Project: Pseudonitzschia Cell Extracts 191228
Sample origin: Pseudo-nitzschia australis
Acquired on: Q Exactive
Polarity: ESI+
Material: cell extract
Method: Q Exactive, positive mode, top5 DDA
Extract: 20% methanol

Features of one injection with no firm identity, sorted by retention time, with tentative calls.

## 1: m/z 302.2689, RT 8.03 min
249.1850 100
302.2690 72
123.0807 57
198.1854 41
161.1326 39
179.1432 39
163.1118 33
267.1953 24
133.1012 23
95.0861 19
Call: The ion is C17H36NO3+. A better scan would help confirm this.
Peak formulas, by exact mass: m/z 302.2690 C17H36NO3+ precursor; m/z 198.1854 C12H24NO+; m/z 163.1118 C11H15O+; m/z 161.1326 C12H17+; m/z 133.1012 C10H13+; m/z 123.0807 C8H11O+; m/z 95.0861 C7H11+

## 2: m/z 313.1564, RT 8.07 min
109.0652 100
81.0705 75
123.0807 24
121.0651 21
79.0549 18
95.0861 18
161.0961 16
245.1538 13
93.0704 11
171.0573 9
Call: Fragments with one fitting formula: 161.0961 C11H13O+, 123.0807 C8H11O+, 121.0651 C8H9O+, 109.0652 C7H9O+, 95.0861 C7H11+, 93.0704 C7H9+.

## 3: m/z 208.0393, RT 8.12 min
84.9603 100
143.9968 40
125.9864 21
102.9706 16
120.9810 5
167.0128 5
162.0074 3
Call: Probably not a sample metabolite as such: calcium adduct ion, CaC7H10N3O2+.

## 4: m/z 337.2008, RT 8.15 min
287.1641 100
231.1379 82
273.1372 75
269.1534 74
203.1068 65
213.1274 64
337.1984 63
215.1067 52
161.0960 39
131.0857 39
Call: Fragments with one fitting formula: 161.0960 C11H13O+, 131.0857 C10H11+.

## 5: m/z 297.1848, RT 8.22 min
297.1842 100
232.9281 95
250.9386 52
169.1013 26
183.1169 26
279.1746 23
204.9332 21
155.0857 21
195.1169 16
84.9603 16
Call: Tentative composition C20H25O2+.
Peak formulas, by exact mass: m/z 297.1842 C20H25O2+ precursor; m/z 279.1746 C20H23O+ (loss of H2O); m/z 195.1169 C15H15+; m/z 183.1169 C14H15+; m/z 169.1013 C13H13+; m/z 155.0857 C12H11+

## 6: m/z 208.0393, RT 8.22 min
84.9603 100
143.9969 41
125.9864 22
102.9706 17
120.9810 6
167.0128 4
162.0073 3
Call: Probably not a sample metabolite as such: calcium adduct ion, CaC7H10N3O2+.

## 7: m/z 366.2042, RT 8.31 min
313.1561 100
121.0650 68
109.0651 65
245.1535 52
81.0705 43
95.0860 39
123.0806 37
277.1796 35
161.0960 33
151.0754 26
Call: Ion C17H33ClNO5+, likely [M+NH4]+ of C17H29ClO5; structure open. Another ion of the same compound would help confirm this.
Peak formulas, by exact mass: m/z 161.0960 C11H13O+; m/z 151.0754 C9H11O2+; m/z 123.0806 C8H11O+; m/z 121.0650 C8H9O+; m/z 109.0651 C7H9O+; m/z 95.0860 C7H11+; m/z 81.0705 C6H9+

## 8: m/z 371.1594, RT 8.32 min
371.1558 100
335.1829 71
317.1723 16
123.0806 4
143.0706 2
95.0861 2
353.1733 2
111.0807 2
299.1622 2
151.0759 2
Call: Neutral losses: HCl to 335.1829. Fragments with one fitting formula: 123.0806 C8H11O+.

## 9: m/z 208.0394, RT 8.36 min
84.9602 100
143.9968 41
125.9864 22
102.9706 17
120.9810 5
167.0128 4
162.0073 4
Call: Probably not a sample metabolite as such: calcium adduct ion, CaC7H10N3O2+.

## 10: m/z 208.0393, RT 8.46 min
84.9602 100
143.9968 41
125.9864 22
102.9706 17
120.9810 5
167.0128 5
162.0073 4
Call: Probably not a sample metabolite as such: calcium adduct ion, CaC7H10N3O2+.

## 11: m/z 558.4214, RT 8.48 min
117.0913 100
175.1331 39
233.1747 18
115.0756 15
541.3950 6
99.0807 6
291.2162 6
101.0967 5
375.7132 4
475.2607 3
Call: Tentatively PPG (9), CC(O)COC(C)COC(C)COC(C)COC(C)COC(C)COC(C)COC(C)COC(C)CO (C27H56O10, [M+NH4]+).
Peak formulas, by exact mass: m/z 541.3950 C27H57O10+ (loss of NH3); m/z 291.2162 C15H31O5+; m/z 233.1747 C12H25O4+; m/z 175.1331 C9H19O3+; m/z 117.0913 C6H13O2+; m/z 115.0756 C6H11O2+; m/z 101.0967 C6H13O+; m/z 99.0807 C6H11O+
Structure candidates for C27H56O10 [M+NH4]+, most likely first: 0.67 PPG (9), CC(O)COC(C)COC(C)COC(C)COC(C)COC(C)COC(C)COC(C)COC(C)CO; 0.33 something else

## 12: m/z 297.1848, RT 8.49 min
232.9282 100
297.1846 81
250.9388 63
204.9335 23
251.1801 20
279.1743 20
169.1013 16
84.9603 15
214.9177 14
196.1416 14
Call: Tentative composition C20H25O2+. Much of the strong signal is not assigned to this ion.

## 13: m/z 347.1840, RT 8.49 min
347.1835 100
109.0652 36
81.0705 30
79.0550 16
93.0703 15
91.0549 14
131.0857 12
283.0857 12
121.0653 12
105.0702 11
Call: Fragments with one fitting formula: 131.0857 C10H11+, 121.0653 C8H9O+, 109.0652 C7H9O+, 105.0702 C8H9+, 93.0703 C7H9+, 91.0549 C7H7+, 81.0705 C6H9+.

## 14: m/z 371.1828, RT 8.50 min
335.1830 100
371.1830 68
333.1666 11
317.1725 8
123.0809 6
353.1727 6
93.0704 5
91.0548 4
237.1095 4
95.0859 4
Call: Tentative composition C20H28NaO5+. This spectrum alone may not be enough to confirm it.

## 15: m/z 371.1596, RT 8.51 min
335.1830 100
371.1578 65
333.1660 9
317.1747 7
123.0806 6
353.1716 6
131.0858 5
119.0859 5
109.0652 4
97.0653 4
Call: Neutral losses: HCl to 335.1830. Fragments with one fitting formula: 131.0858 C10H11+, 123.0806 C8H11O+.

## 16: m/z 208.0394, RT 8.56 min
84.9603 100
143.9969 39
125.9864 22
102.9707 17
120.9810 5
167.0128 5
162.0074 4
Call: Probably not a sample metabolite as such: calcium adduct ion, CaC7H10N3O2+.

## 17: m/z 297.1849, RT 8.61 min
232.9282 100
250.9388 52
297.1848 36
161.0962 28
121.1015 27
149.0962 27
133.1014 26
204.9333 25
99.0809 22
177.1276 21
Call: Tentative composition C20H25O2+.
Peak formulas, by exact mass: m/z 297.1848 C20H25O2+ precursor; m/z 177.1276 C12H17O+; m/z 161.0962 C11H13O+; m/z 149.0962 C10H13O+; m/z 133.1014 C10H13+; m/z 121.1015 C9H13+; m/z 99.0809 C6H11O+

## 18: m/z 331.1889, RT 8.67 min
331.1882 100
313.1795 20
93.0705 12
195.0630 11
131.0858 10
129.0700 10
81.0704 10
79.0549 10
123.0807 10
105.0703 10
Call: Tentative composition C18H28NaO4+. This spectrum alone may not be enough to confirm it.
Peak formulas, by exact mass: m/z 331.1882 C18H28NaO4+ precursor; m/z 195.0630 C8H12NaO4+; m/z 131.0858 C10H11+; m/z 129.0700 C10H9+; m/z 123.0807 C8H11O+; m/z 105.0703 C8H9+; m/z 93.0705 C7H9+; m/z 81.0704 C6H9+; m/z 79.0549 C6H7+

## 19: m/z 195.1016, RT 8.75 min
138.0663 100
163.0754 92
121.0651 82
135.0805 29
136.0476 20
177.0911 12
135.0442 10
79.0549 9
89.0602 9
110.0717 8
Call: The ion is C11H15O3+.
Peak formulas, by exact mass: m/z 177.0911 C11H13O2+ (loss of H2O); m/z 163.0754 C10H11O2+ (loss of CH4O); m/z 135.0805 C9H11O+ (loss of C2H4O2); m/z 135.0442 C8H7O2+ (loss of C3H8O); m/z 121.0651 C8H9O+ (loss of C3H6O2); m/z 79.0549 C6H7+

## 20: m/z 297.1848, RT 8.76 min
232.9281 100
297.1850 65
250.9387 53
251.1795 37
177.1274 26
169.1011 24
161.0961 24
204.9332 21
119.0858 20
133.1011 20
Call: Tentative composition C20H25O2+.
Peak formulas, by exact mass: m/z 297.1850 C20H25O2+ precursor; m/z 251.1795 C19H23+ (loss of CH2O2); m/z 177.1274 C12H17O+; m/z 169.1011 C13H13+; m/z 161.0961 C11H13O+; m/z 133.1011 C10H13+; m/z 119.0858 C9H11+

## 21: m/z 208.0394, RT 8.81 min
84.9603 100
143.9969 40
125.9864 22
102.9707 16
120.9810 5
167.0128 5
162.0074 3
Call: Probably not a sample metabolite as such: calcium adduct ion, CaC7H10N3O2+.

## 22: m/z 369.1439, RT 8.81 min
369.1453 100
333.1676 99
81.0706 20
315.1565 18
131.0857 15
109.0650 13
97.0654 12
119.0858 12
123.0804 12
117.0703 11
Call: Neutral losses: HCl to 333.1676. Fragments with one fitting formula: 131.0857 C10H11+, 123.0804 C8H11O+, 119.0858 C9H11+, 117.0703 C9H9+, 109.0650 C7H9O+, 97.0654 C6H9O+.

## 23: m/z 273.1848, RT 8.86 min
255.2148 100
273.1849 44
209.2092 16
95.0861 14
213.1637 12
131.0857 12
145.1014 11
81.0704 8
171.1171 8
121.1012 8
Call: The ion is C18H25O2+. Much of the strong signal is not assigned to this ion.

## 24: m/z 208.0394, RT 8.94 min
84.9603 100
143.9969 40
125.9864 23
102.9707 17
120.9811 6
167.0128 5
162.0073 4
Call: Probably not a sample metabolite as such: calcium adduct ion, CaC7H10N3O2+.

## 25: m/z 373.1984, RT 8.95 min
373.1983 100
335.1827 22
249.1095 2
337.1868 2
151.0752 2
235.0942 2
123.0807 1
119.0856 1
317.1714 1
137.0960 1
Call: Ion C20H30NaO5+, likely [M+Na]+ of C20H30O5; structure open.
Peak formulas, by exact mass: m/z 373.1983 C20H30NaO5+ precursor; m/z 335.1827 C17H28NaO5+ (loss of C3H2); m/z 249.1095 C12H18NaO4+; m/z 235.0942 C11H16NaO4+; m/z 151.0752 C9H11O2+; m/z 137.0960 C9H13O+; m/z 123.0807 C8H11O+; m/z 119.0856 C9H11+

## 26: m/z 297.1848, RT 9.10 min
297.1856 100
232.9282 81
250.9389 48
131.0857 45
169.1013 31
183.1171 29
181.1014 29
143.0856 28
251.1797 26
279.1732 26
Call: Tentative composition C20H25O2+.
Peak formulas, by exact mass: m/z 297.1856 C20H25O2+ precursor; m/z 251.1797 C19H23+ (loss of CH2O2); m/z 183.1171 C14H15+; m/z 181.1014 C14H13+; m/z 169.1013 C13H13+; m/z 143.0856 C11H11+; m/z 131.0857 C10H11+

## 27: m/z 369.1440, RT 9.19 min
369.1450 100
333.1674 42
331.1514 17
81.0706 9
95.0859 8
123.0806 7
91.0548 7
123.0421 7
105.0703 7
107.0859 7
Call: Neutral losses: HCl to 333.1674. Fragments with one fitting formula: 123.0806 C8H11O+, 107.0859 C8H11+, 105.0703 C8H9+, 95.0859 C7H11+, 91.0548 C7H7+.

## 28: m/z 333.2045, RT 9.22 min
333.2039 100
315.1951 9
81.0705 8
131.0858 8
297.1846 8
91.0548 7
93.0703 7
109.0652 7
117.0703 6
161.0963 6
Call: Neutral losses: H2O to 315.1951, 2 H2O to 297.1846. Fragments with one fitting formula: 131.0858 C10H11+, 117.0703 C9H9+, 109.0652 C7H9O+, 93.0703 C7H9+, 91.0548 C7H7+, 81.0705 C6H9+.

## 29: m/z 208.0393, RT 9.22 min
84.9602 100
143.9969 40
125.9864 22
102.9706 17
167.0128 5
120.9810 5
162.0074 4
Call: Probably not a sample metabolite as such: calcium adduct ion, CaC7H10N3O2+.

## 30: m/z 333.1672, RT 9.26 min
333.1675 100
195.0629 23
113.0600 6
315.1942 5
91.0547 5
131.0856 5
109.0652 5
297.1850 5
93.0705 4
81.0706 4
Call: Tentative composition C17H26NaO5+.
Peak formulas, by exact mass: m/z 333.1675 C17H26NaO5+ precursor; m/z 195.0629 C8H12NaO4+; m/z 131.0856 C10H11+; m/z 113.0600 C6H9O2+; m/z 109.0652 C7H9O+; m/z 93.0705 C7H9+; m/z 91.0547 C7H7+; m/z 81.0706 C6H9+

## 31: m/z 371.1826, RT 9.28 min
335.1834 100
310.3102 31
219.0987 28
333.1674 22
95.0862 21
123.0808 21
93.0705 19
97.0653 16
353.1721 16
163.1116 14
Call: Neutral losses: H2O to 353.1721. Fragments with one fitting formula: 163.1116 C11H15O+, 123.0808 C8H11O+, 97.0653 C6H9O+, 95.0862 C7H11+, 93.0705 C7H9+.

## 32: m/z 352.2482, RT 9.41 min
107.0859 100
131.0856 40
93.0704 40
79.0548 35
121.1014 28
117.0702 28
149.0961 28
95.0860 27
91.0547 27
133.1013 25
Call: A weak lead: FA 20:5;O2, C20H30O4, [M+NH4]+.
Peak formulas, by exact mass: m/z 149.0961 C10H13O+; m/z 133.1013 C10H13+; m/z 131.0856 C10H11+; m/z 121.1014 C9H13+; m/z 117.0702 C9H9+; m/z 107.0859 C8H11+; m/z 95.0860 C7H11+; m/z 93.0704 C7H9+; m/z 91.0547 C7H7+; m/z 79.0548 C6H7+

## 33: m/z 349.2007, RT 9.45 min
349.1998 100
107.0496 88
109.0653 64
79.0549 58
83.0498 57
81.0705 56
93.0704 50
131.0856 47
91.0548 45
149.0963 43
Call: Ion C20H29O5+, likely [M+H]+ of C20H28O5; structure open.
Peak formulas, by exact mass: m/z 349.1998 C20H29O5+ precursor; m/z 149.0963 C10H13O+; m/z 131.0856 C10H11+; m/z 109.0653 C7H9O+; m/z 107.0496 C7H7O+; m/z 93.0704 C7H9+; m/z 91.0548 C7H7+; m/z 83.0498 C5H7O+; m/z 81.0705 C6H9+; m/z 79.0549 C6H7+

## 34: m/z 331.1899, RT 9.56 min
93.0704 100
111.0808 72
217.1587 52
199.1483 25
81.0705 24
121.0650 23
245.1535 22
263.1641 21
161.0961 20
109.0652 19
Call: Tentative composition C20H27O4+.
Peak formulas, by exact mass: m/z 263.1641 C16H23O3+ (loss of C4H4O); m/z 245.1535 C16H21O2+ (loss of C4H6O2); m/z 217.1587 C15H21O+; m/z 199.1483 C15H19+; m/z 161.0961 C11H13O+; m/z 121.0650 C8H9O+; m/z 111.0808 C7H11O+; m/z 109.0652 C7H9O+; m/z 93.0704 C7H9+; m/z 81.0705 C6H9+
